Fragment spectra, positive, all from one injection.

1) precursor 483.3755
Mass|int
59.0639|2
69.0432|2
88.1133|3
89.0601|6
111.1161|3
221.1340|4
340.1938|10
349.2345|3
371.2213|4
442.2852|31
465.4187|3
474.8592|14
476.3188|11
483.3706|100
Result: By mass alone: 111.1161 C8H15+, 89.0601 C4H9O2+. No confident formula. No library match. RT 3.9 min.

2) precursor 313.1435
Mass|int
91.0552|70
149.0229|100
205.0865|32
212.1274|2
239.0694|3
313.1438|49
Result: Fragments: 205.0865 C12H13O3+, 149.0229 C8H5O3+, 91.0552 C7H7+. [M+H]+ of C19H20O4; probably Benzyl butyl phthalate, CCCCOC(=O)c1ccccc1C(=O)OCc1ccccc1 or a near isomer. Class: Benzene and substituted derivatives. RT 3.8 min.
Possible structures for C19H20O4 [M+H]+ (probability): Benzyl butyl phthalate, CCCCOC(=O)c1ccccc1C(=O)OCc1ccccc1 (0.72); other (0.28)

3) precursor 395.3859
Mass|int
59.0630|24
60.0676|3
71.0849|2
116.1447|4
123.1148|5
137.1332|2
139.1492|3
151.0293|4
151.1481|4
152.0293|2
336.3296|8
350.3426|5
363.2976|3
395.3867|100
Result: Ion formula probably C26H51O2+. This scan alone may not settle the call. RT 3.8 min.

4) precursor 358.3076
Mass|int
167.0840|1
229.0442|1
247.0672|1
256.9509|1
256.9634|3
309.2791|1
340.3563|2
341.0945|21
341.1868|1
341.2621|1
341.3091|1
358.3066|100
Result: Ion formula C22H41NNaO+; adduct and structure open. This ion alone may not settle the call. RT 3.8 min.

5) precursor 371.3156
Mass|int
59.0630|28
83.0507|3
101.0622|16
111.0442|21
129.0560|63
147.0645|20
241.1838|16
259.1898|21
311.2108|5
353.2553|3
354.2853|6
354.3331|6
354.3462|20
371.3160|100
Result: Ion formula C22H43O4+; adduct and structure open. This scan alone may not settle the call. RT 3.8 min.

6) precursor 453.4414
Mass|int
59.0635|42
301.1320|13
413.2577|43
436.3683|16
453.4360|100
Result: Ion formula probably C28H57N2O2+. This ion alone may not settle the call. RT 3.8 min.

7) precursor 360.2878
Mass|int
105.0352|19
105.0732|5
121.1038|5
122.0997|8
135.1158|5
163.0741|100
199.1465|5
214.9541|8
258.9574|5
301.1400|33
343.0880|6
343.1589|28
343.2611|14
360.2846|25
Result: Neutral losses: NH3 to 343.2611. Ion formula probably C23H38NO2+. This scan alone may not settle the call. RT 3.8 min.

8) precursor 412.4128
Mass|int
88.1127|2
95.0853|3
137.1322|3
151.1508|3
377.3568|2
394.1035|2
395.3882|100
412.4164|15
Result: Neutral losses: NH3 to 395.3882. C26H54NO2+; most likely C26H50O2 as [M+NH4]+. No structure assigned. Class: Fatty Acyls. RT 3.8 min.

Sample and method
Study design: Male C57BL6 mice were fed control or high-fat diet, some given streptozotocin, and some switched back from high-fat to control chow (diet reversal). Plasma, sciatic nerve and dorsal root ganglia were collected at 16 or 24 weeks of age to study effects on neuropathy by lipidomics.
Run type: pooled QC
Title: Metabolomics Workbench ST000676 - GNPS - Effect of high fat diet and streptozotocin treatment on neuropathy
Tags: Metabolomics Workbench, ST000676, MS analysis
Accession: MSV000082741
